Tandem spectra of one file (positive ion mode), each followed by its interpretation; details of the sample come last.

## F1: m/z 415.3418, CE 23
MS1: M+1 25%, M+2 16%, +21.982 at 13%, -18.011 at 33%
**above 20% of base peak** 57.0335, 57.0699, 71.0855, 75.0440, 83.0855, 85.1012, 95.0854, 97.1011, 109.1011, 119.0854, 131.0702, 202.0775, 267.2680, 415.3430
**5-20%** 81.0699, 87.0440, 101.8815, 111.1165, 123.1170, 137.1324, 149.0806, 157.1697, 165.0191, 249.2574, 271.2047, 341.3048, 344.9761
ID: Ion C24H47O5+, likely [M+H]+ of C24H46O5; structure open. Likely class: Glycerolipids. Estimated probability 0.79. Retention 5.5 min.
Peaks: 57.0335: C3H5O+; 57.0699: C4H9+; 71.0855: C5H11+; 75.0440: C3H7O2+; 81.0699: C6H9+; 83.0855: C6H11+; 85.1012: C6H13+; 87.0440: C4H7O2+; 95.0854: C7H11+; 97.1011: C7H13+; 109.1011: C8H13+; 111.1165: C8H15+; 119.0854: C9H11+; 123.1170: C9H15+; 131.0702: C6H11O3+; 137.1324: C10H17+; 149.0806: C6H13O4+; 249.2574: C18H33+; 267.2680: C18H35O+; 341.3048: C21H41O3+ (C3H6O2 lost); 415.3430: C24H47O5+ (precursor)
Structure candidates for C24H48O6 [M+H-H2O]+, most likely first: 3-(2,3-Dihydroxypropoxy)-2-hydroxypropyl stearate, CCCCCCCCCCCCCCCCCC(=O)OCC(O)COCC(O)CO, p=11%; [2-(2,3-dihydroxypropoxy)-3-hydroxypropyl] octadecanoate, CCCCCCCCCCCCCCCCCC(=O)OCC(CO)OCC(O)CO, p=3%; none of these, p=86%

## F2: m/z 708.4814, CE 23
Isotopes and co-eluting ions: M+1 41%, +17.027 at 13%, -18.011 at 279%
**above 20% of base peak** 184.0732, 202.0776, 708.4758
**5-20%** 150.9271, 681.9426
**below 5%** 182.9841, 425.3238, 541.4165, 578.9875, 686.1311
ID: Tentative composition C36H71NO10P+. Estimated probability 0.74. Retention 5.5 min.
Peaks: 182.9841: C7H4O4P+; 184.0732: C5H15NO4P+; 708.4758: C36H71NO10P+ (precursor)

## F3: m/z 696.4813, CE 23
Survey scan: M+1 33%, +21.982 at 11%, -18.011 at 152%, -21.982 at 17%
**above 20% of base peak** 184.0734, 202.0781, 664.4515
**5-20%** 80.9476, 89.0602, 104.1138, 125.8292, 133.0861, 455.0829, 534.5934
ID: Tentative composition C35H71NO10P+. This ion alone may not settle the call. Estimated probability 0.54. Retention 5.5 min.
Peaks: 184.0734: C5H15NO4P+

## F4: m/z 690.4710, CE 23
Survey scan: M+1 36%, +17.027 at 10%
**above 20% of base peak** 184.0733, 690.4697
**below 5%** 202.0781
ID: A weak lead: PS 30:0, C36H70NO10P, [M+H-H2O]+. Estimated probability 0.62. Retention 5.5 min.
Peaks: 184.0733: C5H15NO4P+; 690.4697: C36H69NO9P+ (precursor)

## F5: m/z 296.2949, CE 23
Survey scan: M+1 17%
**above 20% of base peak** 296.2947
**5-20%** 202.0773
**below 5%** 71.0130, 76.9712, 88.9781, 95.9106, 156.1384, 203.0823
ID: Tentative composition C19H38NO+. A better scan would help confirm this. Retention 5.5 min.

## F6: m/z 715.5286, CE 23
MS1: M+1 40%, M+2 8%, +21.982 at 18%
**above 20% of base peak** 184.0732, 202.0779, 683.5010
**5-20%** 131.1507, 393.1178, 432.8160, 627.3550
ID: Neutral losses: CH4O to 683.5010. Ranked ion formulas (unconfirmed): C39H75N2O7S+ (77% of fragment height). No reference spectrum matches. Retention 5.5 min.

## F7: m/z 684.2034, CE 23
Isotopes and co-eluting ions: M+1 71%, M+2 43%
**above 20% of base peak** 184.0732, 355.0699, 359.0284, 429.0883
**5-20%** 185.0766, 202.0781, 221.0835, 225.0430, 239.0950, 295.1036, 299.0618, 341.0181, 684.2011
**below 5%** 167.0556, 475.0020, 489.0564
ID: Reads as siloxane background ion. Estimated probability 0.95. Retention 5.5 min.

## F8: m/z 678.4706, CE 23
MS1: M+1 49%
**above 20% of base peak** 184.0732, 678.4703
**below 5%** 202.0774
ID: Tentative composition C35H69NO9P+. Estimated probability 0.73. Retention 5.5 min.
Peaks: 184.0732: C5H15NO4P+; 678.4703: C35H69NO9P+ (precursor)

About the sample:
Species: Homo sapiens
Instrument: Thermo Orbitrap Exploris 240
Study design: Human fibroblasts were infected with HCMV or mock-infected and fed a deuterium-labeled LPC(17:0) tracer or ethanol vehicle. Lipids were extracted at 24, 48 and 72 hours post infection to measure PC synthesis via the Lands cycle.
Time: 24 hours post infection
Strain: HFF-hTERT fibroblasts
Treatment: HCMV infection (TB40/E-GFP)
Material: cultured fibroblast cells
Run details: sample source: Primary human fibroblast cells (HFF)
Study: Measuring PC synthesis via Land Cycle in HCMV infected fibroblasts using labeled LPC(17:0).
